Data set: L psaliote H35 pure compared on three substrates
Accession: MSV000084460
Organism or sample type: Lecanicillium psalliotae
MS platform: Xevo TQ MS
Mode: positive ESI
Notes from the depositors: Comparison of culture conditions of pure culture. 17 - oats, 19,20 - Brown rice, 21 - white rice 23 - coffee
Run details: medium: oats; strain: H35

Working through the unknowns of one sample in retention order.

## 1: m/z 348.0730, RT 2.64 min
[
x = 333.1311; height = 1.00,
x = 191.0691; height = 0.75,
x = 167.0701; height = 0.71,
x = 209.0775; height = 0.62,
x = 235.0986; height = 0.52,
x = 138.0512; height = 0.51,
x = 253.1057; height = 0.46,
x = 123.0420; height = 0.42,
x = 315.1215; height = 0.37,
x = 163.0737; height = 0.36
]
No annotation.

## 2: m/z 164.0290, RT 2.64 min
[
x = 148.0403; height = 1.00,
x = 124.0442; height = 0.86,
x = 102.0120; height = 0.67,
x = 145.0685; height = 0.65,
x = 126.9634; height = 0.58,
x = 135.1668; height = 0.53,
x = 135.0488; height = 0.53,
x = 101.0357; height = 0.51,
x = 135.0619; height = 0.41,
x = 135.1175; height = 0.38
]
No annotation.

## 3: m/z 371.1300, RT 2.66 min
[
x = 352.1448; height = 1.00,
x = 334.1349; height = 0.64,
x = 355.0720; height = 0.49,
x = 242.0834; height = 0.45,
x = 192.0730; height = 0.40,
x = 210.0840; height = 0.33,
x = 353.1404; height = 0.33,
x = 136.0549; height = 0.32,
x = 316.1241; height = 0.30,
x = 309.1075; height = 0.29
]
Not annotated.

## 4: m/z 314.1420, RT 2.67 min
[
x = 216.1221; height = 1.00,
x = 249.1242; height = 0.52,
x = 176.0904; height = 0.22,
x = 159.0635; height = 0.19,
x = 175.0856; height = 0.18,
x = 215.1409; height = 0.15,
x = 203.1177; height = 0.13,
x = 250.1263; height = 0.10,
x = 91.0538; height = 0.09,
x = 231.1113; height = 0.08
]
Tentative composition C15H24NO4S+. This spectrum alone may not be enough to confirm it.

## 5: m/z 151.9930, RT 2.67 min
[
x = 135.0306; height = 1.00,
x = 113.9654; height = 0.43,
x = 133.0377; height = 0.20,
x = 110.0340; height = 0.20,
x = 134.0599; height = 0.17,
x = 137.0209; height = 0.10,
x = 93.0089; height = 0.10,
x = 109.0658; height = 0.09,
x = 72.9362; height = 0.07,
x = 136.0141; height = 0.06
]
Unassigned.

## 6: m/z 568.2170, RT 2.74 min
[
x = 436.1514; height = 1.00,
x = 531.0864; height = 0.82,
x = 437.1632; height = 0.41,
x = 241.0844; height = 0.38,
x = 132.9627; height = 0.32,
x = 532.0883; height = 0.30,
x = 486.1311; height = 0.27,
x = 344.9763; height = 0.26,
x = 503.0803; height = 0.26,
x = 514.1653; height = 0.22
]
Unassigned.

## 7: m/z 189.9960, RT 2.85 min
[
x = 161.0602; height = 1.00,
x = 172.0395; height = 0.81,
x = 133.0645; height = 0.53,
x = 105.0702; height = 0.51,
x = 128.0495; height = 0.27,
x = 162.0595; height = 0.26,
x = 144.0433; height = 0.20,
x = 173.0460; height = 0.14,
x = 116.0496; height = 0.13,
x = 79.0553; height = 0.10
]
Unassigned.

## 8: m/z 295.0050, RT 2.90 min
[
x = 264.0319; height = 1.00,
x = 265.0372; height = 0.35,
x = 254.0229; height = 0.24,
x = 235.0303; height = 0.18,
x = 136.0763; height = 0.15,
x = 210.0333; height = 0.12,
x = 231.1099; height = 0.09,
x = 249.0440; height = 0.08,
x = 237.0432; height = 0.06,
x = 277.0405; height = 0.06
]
Unassigned.

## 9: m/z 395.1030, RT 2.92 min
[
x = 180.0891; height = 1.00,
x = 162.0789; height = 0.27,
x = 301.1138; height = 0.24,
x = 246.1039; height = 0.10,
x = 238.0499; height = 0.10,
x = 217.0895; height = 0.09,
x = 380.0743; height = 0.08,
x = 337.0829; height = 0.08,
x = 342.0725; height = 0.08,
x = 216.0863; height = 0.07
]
Formula candidates: C16H19N4O6S+ (69% of fragment height).

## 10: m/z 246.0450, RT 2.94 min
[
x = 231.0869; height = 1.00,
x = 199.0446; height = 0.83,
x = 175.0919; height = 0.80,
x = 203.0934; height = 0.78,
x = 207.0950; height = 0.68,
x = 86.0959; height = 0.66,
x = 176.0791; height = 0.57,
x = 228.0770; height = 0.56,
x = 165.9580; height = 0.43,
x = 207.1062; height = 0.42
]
Unassigned.

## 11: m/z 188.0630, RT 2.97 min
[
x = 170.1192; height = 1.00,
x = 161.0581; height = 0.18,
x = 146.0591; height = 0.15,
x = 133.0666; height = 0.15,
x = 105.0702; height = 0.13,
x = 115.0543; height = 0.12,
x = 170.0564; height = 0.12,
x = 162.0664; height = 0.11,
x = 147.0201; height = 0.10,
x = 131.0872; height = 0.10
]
No annotation.

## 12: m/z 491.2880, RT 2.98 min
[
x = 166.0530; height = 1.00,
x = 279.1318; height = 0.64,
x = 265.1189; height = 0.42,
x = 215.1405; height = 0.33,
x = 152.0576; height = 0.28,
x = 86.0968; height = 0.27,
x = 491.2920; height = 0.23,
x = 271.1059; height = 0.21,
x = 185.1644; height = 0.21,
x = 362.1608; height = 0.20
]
Small ions: 86.0968 C5H12N+.

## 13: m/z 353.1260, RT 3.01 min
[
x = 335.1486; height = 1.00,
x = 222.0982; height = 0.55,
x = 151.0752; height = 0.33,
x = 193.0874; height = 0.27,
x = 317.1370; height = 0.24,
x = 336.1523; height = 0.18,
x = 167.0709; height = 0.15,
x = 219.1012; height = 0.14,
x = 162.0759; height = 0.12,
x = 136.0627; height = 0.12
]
Unassigned.

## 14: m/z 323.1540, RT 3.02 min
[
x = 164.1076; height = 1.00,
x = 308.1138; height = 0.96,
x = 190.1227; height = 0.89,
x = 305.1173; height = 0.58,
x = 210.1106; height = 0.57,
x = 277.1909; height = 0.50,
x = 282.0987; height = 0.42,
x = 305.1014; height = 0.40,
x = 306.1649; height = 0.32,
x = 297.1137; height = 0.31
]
Small ions: 164.1076 C10H14NO+.

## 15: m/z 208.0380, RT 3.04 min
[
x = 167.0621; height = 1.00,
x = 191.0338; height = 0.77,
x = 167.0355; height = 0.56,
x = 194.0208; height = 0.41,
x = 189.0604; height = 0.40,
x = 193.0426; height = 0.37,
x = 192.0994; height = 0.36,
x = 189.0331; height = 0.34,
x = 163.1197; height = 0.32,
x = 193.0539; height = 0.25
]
Not annotated.

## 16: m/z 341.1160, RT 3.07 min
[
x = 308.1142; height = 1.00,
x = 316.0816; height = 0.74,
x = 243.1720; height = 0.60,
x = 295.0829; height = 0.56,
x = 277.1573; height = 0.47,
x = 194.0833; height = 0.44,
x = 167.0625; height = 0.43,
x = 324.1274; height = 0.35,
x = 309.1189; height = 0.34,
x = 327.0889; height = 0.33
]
No confident match or formula.

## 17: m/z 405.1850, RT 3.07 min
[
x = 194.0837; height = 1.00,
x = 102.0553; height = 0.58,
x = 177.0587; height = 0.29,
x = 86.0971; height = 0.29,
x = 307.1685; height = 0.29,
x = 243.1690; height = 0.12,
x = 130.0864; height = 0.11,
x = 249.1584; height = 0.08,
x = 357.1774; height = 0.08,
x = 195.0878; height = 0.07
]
Small ions: 130.0864 C6H12NO2+, 102.0553 C4H8NO2+, 86.0971 C5H12N+.

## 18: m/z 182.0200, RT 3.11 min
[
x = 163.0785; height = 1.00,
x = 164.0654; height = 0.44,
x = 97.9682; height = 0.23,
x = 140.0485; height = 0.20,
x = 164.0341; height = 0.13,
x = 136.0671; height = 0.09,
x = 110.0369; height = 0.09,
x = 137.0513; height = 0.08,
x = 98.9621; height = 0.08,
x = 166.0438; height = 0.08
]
Likely siloxane background ion. This scan alone may not settle the call. Confidence 0.92.

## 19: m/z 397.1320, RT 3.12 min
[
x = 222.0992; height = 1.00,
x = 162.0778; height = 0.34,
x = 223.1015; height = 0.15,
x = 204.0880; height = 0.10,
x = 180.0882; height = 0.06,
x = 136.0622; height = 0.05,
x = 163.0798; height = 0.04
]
Small ions: 162.0778 C7H8N5+, 136.0622 C5H6N5+.

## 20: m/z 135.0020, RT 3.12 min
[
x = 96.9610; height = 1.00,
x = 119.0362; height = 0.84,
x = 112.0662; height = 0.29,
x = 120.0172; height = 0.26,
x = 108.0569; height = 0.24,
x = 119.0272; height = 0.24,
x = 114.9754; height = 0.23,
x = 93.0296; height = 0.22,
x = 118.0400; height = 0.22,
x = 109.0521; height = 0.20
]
Not annotated.

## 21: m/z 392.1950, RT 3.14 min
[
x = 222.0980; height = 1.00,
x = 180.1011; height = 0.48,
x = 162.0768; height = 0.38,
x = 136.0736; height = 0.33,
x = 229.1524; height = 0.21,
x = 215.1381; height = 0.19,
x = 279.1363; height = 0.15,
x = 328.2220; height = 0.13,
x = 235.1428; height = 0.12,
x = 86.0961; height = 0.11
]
Small ions: 86.0961 C5H12N+.

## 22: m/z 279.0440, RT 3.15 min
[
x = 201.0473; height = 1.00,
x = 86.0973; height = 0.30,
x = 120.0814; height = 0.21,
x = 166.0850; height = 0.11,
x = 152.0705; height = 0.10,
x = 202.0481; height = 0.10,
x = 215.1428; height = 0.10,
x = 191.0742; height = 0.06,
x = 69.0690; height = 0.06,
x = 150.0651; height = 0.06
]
Small ions: 120.0814 C8H10N+.

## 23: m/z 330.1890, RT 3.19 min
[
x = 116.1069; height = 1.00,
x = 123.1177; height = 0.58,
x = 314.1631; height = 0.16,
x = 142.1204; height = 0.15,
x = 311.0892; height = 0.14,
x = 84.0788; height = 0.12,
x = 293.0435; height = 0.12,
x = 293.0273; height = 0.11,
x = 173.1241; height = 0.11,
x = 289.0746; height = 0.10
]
Small ions: 123.1177 C9H15+. Formula candidates: C20H28NOS+ (35% of fragment height).

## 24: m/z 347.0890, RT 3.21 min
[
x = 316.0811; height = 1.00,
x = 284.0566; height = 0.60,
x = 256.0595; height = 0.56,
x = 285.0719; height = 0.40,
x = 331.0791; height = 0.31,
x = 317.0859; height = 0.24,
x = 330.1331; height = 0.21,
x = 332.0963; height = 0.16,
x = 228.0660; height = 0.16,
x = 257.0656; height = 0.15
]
Formula candidates: C16H15N2O7+ (51% of fragment height).

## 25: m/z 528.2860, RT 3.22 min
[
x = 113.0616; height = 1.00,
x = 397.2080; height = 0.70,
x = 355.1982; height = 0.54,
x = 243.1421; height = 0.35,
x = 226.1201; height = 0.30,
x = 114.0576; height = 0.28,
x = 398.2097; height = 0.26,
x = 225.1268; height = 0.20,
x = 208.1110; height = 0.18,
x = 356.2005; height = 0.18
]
No annotation.

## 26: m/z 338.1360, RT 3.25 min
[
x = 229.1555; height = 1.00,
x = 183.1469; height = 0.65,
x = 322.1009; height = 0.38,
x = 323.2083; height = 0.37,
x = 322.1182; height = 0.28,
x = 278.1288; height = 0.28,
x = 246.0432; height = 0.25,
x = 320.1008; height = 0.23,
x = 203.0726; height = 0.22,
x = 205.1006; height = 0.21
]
No confident match or formula.

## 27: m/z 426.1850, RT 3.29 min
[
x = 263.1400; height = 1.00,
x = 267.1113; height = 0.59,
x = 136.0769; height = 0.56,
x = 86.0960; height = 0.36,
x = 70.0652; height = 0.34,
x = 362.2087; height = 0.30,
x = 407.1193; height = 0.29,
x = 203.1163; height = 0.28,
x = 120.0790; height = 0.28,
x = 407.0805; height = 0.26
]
Small ions: 86.0960 C5H12N+, 70.0652 C4H8N+.

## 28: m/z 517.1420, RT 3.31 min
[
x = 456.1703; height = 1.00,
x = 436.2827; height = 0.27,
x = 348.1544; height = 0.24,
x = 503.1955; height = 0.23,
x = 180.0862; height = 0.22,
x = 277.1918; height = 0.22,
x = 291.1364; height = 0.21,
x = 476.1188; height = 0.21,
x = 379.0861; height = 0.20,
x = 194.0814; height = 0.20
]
Not annotated.

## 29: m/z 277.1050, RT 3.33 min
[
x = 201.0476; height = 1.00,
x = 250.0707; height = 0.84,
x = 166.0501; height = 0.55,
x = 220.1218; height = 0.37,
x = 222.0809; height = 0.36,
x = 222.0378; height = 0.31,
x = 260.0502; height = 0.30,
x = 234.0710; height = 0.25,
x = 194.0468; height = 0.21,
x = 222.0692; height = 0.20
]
Unassigned.

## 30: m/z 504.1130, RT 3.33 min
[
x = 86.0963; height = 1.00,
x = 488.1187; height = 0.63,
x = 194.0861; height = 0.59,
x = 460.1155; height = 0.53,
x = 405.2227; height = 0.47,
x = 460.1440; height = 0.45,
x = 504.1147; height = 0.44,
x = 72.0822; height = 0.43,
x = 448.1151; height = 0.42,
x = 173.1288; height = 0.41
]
Small ions: 173.1288 C8H17N2O2+, 86.0963 C5H12N+.

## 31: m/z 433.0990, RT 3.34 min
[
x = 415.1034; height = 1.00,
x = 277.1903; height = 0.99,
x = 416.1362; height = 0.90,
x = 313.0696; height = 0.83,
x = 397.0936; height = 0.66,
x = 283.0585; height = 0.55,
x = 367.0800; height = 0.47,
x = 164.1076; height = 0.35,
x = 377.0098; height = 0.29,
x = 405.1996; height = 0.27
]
Small ions: 164.1076 C10H14NO+.

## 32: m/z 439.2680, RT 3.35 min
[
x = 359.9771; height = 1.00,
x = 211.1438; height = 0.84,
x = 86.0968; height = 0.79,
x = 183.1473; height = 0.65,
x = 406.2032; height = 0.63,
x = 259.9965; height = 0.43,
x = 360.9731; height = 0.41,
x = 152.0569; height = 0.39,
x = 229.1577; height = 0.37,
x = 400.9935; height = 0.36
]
Tentative composition C20H35N6O5+. This spectrum alone may not be enough to confirm it.

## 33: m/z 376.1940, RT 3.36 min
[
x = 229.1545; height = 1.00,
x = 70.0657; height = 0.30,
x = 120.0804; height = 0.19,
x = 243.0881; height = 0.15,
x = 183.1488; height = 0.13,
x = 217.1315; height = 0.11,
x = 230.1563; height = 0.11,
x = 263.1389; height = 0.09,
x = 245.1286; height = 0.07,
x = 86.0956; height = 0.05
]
Small ions: 120.0804 C8H10N+, 70.0657 C4H8N+.

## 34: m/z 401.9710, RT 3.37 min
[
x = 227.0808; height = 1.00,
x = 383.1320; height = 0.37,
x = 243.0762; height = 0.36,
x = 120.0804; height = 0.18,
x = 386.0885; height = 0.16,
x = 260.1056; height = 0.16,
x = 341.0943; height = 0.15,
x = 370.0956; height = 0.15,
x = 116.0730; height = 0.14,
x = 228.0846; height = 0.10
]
Small ions: 120.0804 C8H10N+.
